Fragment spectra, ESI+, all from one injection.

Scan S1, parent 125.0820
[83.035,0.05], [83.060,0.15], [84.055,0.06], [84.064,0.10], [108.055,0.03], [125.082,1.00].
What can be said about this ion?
Precursor loses C3H6 to 83.035. Low-mass fragments fit 108.055 C5H6N3+, 84.055 C3H6N3+, 83.060 C4H7N2+. The spectrum may be mixed. tR 2.9 min.

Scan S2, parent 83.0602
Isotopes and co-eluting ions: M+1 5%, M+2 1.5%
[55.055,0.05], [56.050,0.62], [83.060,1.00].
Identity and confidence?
C4H7N2+; most likely C4H6N2 as [M+H]+. No structure assigned. (p = 0.86). tR 3.1 min.
Chance of each structure for C4H6N2 [M+H]+: Fomepizole, Cc1cn[nH]c1: 0.53; 4-methylimidazole, Cc1cnc[nH]1: 0.07; not listed: 0.40
Peaks: m/z 83.060 C4H7N2+ (precursor); m/z 56.050 C3H6N+ (HCN lost)

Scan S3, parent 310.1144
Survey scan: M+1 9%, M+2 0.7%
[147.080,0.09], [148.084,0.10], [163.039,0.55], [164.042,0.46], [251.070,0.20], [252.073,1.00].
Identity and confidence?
Composition C19H17O4+; not identified further. The selected precursor is its M+1 isotope peak. tR 3.2 min.

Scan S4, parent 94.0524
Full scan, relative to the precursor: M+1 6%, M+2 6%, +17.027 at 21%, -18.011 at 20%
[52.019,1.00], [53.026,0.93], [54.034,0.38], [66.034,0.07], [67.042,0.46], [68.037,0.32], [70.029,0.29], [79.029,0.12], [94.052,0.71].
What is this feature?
Precursor loses HCN to 67.042. Low-mass fragments fit 79.029 C4H3N2+, 66.034 C4H4N+, 54.034 C3H4N+, 52.019 C3H2N+. tR 3.3 min.

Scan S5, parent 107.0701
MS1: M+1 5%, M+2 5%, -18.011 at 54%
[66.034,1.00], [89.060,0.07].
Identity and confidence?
Composition C4H11O3+; not identified further. Some main peaks are unassigned, so the spectrum may be mixed. tR 3.4 min.

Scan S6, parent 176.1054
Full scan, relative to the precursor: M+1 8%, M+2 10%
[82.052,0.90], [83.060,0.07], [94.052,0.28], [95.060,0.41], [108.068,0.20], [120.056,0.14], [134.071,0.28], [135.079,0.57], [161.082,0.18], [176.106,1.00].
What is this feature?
Low-mass fragments fit 161.082 C8H9N4+, 134.071 C7H8N3+, 120.056 C6H6N3+. tR 3.4 min.

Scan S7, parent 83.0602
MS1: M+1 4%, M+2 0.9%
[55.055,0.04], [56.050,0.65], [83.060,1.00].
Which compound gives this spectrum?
C4H7N2+; most likely C4H6N2 as [M+H]+. No structure assigned. (p = 0.86). tR 3.4 min.
Chance of each structure for C4H6N2 [M+H]+: Fomepizole, Cc1cn[nH]c1: 0.53; 4-methylimidazole, Cc1cnc[nH]1: 0.07; not listed: 0.40
Peaks: m/z 83.060 C4H7N2+ (precursor); m/z 56.050 C3H6N+ (HCN lost)

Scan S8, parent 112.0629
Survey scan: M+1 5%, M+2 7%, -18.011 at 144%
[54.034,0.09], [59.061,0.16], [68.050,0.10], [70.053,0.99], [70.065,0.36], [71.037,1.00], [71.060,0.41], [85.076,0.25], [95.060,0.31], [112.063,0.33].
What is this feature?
Precursor loses C2H2O to 70.053. Low-mass fragments fit 95.060 C5H7N2+, 71.060 C3H7N2+, 70.065 C4H8N+, 68.050 C4H6N+, 59.061 C2H7N2+, 54.034 C3H4N+. tR 3.5 min.

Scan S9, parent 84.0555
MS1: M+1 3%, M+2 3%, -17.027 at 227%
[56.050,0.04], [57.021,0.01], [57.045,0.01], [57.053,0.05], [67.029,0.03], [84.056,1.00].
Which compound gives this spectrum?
C3H6N3+; most likely C3H5N3 as [M+H]+. No structure assigned. tR 3.5 min.

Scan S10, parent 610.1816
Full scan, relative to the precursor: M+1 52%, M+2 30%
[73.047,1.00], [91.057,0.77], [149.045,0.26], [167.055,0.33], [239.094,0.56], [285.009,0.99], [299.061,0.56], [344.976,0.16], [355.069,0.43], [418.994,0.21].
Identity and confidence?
Likely siloxane background ion. (p = 0.95). tR 3.5 min.

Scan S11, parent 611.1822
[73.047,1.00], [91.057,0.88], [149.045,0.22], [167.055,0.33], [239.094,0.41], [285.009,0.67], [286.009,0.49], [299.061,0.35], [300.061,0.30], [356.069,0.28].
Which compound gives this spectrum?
Likely siloxane background ion. (p = 0.95). tR 3.5 min.

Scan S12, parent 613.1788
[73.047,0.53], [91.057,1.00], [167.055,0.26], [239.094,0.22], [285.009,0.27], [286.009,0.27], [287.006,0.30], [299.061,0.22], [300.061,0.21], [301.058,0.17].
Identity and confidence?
Unassigned. tR 3.6 min.

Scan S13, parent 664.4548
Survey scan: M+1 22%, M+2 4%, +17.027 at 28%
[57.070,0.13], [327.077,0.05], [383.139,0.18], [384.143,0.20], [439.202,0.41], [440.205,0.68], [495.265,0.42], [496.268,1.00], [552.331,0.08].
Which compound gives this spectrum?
Composition C42H64O4P+; not identified further. The selected precursor is its M+1 isotope peak. tR 3.6 min.

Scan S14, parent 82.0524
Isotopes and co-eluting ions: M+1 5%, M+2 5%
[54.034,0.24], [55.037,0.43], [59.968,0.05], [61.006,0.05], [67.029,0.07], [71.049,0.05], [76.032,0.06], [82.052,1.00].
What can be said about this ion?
Low-mass fragments fit 67.029 C3H3N2+, 54.034 C3H4N+. tR 3.7 min.

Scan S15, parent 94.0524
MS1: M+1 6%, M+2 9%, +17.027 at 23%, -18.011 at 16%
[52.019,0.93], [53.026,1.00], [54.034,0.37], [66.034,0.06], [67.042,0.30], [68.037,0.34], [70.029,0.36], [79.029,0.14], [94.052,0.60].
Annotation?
Precursor loses HCN to 67.042. Low-mass fragments fit 79.029 C4H3N2+, 66.034 C4H4N+, 54.034 C3H4N+, 52.019 C3H2N+. tR 3.7 min.

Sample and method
Species: Mus musculus
Mass spectrometer: Thermo Exactive Plus Orbitrap
Material: bone marrow-derived macrophages
Method: HILIC, positive mode
Time: 9 h
Treatment: cystine starvation plus LPS
Genotype: wild type
Run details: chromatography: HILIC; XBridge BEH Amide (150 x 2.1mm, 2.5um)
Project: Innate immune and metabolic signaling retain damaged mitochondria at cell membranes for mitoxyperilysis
